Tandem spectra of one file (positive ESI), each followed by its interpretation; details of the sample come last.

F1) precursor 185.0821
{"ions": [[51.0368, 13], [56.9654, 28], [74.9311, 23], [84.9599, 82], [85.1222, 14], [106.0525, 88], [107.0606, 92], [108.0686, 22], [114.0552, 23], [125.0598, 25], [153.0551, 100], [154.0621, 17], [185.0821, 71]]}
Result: Losses from the precursor: CH4O to 153.0551. tR 2.9 min.

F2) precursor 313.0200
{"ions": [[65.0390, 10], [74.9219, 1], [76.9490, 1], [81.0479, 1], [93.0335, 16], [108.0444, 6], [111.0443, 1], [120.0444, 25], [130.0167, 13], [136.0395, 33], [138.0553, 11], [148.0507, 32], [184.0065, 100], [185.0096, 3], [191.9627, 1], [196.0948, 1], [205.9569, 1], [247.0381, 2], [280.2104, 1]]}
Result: Not annotated. tR 2.9 min.

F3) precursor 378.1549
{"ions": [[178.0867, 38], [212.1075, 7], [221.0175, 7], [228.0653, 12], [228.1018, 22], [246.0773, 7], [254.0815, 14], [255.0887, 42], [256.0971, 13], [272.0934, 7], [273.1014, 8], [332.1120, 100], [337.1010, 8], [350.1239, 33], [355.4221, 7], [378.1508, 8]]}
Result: Formula candidates: C19H24NO7+ 0.88. If C19H24NO7+: fragments: 350.1239 C17H20NO7+, 332.1120 C17H18NO6+, 256.0971 C15H14NO3+, 246.0773 C13H12NO4+, 228.1018 C14H14NO2+, 228.0653 C13H10NO3+, 212.1075 C14H14NO+, 178.0867 C10H12NO2+. Losses from the precursor: C2H4 to 350.1239. tR 3.2 min.

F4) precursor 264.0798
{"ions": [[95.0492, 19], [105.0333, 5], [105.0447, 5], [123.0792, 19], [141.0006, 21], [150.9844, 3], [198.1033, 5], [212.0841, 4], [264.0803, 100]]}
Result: Likely N-(4,6-dimethylpyrimidin-2-yl)benzenesulfonamide, Cc1cc(C)nc(NS(=O)(=O)c2ccccc2)n1 (C12H13N3O2S, [M+H]+). Likely class: Benzene and substituted derivatives. Confidence 0.74. tR 3.3 min.
Annotated peaks: m/z 264.0803 precursor | m/z 198.1033 C12H12N3+ (loss of H2O2S) | m/z 141.0006 C6H5O2S+ | m/z 123.0792 C6H9N3+• | m/z 105.0447 C6H5N2+ | m/z 105.0333 C7H5O+ | m/z 95.0492 C6H7O+
Chance of each structure for C12H13N3O2S [M+H]+: N-(4,6-dimethylpyrimidin-2-yl)benzenesulfonamide, Cc1cc(C)nc(NS(=O)(=O)c2ccccc2)n1, p=74% | not listed, p=26%

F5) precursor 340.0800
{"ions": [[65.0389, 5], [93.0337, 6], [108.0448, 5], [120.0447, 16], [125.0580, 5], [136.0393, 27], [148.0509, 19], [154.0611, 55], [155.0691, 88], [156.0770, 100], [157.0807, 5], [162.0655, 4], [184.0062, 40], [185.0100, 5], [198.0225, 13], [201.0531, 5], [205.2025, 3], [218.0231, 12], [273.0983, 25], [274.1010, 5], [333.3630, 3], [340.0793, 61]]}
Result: Formula candidates: C10H18N3O8S+ 0.09. tR 3.6 min.

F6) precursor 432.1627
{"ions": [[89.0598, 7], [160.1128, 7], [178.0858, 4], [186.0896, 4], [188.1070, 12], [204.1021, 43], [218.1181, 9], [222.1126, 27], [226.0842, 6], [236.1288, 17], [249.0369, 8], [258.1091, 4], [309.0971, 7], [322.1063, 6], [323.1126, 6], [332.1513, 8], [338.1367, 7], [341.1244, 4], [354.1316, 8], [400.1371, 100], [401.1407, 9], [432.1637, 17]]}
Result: Likely formula C20H27NO8 ([M+Na]+, ion C20H27NNaO8+). Another ion of the same compound would help confirm this. Confidence 0.79. tR 3.8 min.
Annotated peaks: m/z 432.1637 precursor | m/z 400.1371 C19H23NNaO7+ (loss of CH4O) | m/z 354.1316 C18H21NNaO5+ (loss of C2H6O3) | m/z 338.1367 C18H21NNaO4+ (loss of C2H6O4) | m/z 323.1126 C16H19O7+ | m/z 309.0971 C15H17O7+ | m/z 249.0369 C10H10NaO6+ | m/z 236.1288 C13H18NO3+ | m/z 226.0842 C12H13NNaO2+ | m/z 222.1126 C12H16NO3+ | m/z 218.1181 C13H16NO2+ | m/z 204.1021 C12H14NO2+ | m/z 188.1070 C12H14NO+ | m/z 160.1128 C11H14N+ | m/z 89.0598 C4H9O2+

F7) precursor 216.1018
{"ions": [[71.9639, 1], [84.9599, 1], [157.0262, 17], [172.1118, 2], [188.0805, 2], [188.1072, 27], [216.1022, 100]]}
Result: Likely formula C13H13NO2 ([M+H]+, ion C13H14NO2+). Confidence 0.74. tR 3.9 min.
Annotated peaks: m/z 216.1022 precursor | m/z 188.1072 C12H14NO+ (loss of CO) | m/z 172.1118 C12H14N+ (loss of CO2)

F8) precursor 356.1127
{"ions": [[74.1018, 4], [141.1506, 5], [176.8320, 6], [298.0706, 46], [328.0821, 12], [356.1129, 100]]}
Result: Formula candidates: C20H22NOS2+ 0.12. Losses from the precursor: C2H4 to 328.0821. tR 3.9 min.

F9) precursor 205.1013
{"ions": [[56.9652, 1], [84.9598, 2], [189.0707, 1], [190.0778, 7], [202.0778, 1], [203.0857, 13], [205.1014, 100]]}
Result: Ion formula probably C16H13+. tR 4.3 min.

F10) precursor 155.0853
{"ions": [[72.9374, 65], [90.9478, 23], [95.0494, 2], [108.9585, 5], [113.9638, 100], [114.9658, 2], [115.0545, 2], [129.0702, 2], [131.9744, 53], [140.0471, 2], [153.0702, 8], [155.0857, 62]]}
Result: Ion formula probably C12H11+. Possibly formed in the source. Much of the strong signal is not assigned to this ion. tR 4.4 min.

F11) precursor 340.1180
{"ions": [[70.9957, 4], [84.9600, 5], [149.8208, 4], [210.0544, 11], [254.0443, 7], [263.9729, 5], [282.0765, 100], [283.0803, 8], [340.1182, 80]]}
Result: Ion formula probably C19H18NO5+. Confidence 0.73. tR 5.0 min.
Annotated peaks: m/z 340.1182 precursor | m/z 282.0765 C16H12NO4+ (loss of C3H6O) | m/z 254.0443 C14H8NO4+ (loss of C5H10O) | m/z 210.0544 C13H8NO2+

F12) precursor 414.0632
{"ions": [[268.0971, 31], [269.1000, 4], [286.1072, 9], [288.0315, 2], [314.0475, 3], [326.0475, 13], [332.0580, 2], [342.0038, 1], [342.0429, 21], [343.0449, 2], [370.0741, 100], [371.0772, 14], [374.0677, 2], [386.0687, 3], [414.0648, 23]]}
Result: Formula candidates: C12H20N3O9S2+ 0.30; C20H16NO7S+ 0.23. Losses from the precursor: CO2 to 370.0741. tR 5.3 min.

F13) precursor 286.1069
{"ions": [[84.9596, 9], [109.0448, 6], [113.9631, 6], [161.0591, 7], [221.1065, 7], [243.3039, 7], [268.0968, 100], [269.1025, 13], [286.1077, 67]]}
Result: Likely Coumarin 343, O=C(O)c1cc2cc3c4c(c2oc1=O)CCCN4CCC3 (C16H15NO4, [M+H]+). Likely class: Coumarins and derivatives. Confidence 0.74. tR 5.4 min.
Annotated peaks: m/z 286.1077 precursor | m/z 268.0968 C16H14NO3+ (loss of H2O) | m/z 161.0591 C10H9O2+
Chance of each structure for C16H15NO4 [M+H]+: Coumarin 343, O=C(O)c1cc2cc3c4c(c2oc1=O)CCCN4CCC3, p=74% | not listed, p=26%

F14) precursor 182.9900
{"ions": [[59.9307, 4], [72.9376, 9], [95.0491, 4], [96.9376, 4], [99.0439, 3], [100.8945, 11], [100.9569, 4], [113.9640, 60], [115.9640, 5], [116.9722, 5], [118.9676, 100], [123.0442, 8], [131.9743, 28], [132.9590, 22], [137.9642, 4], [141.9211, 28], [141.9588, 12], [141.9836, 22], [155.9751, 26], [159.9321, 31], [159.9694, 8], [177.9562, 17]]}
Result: Likely inorganic or metal-containing ion. Confidence 0.80. tR 7.6 min.

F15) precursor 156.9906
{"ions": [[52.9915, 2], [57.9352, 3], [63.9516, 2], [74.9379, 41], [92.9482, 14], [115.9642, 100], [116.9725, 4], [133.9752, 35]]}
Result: Likely inorganic or metal-containing ion. Confidence 0.80. tR 9.7 min.

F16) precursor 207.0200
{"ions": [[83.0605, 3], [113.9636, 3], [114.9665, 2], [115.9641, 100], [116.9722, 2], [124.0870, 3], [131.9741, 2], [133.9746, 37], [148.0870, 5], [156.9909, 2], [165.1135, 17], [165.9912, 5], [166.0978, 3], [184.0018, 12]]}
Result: Not annotated. tR 11.7 min.

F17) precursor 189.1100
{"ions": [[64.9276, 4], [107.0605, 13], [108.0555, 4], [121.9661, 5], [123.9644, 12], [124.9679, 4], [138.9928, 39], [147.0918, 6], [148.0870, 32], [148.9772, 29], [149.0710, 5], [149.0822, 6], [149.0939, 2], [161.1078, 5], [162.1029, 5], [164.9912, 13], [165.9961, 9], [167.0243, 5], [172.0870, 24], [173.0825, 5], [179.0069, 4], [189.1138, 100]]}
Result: No confident match or formula. tR 11.8 min.

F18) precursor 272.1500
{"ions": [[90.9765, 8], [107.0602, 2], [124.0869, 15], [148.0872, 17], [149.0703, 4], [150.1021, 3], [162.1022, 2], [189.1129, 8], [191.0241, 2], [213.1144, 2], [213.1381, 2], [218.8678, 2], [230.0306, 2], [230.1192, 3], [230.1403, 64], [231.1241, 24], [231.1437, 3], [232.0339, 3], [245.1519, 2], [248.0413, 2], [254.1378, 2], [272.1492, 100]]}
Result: Losses from the precursor: C2H2O to 230.1403. tR 11.8 min.

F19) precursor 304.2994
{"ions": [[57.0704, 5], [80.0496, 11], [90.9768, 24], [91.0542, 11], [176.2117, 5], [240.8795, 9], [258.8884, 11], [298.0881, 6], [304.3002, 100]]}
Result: Ion formula probably C21H38N+. tR 11.9 min.

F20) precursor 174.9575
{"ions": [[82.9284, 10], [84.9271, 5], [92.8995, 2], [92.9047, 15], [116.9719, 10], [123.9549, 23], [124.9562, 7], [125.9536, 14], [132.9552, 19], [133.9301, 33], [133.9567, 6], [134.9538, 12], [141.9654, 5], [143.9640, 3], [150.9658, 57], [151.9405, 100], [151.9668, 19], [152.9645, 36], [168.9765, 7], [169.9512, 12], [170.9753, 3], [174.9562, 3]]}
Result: Likely inorganic or metal-containing ion. Confidence 0.80. tR 11.9 min.

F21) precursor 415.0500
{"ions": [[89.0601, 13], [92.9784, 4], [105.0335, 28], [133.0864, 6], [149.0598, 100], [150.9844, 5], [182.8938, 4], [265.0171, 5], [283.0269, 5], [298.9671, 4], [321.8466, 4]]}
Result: Formula candidates: C17H19O8S2+ 0.13. tR 12.0 min.

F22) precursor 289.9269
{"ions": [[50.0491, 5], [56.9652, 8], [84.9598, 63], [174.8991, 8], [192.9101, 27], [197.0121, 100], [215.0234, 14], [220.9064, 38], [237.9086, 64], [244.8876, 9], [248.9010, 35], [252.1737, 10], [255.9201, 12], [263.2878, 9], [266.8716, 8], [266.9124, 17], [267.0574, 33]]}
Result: Likely inorganic or metal-containing ion. Confidence 0.65. tR 12.1 min.

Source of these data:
Acquired on: Q Exactive
Method: C18 RP-UHPLC Q Exactive positive
Material: standard mix
Run type: standard
Title: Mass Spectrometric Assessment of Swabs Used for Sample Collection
Tags: Swab, metabolomics, GNPS, feces
Accession: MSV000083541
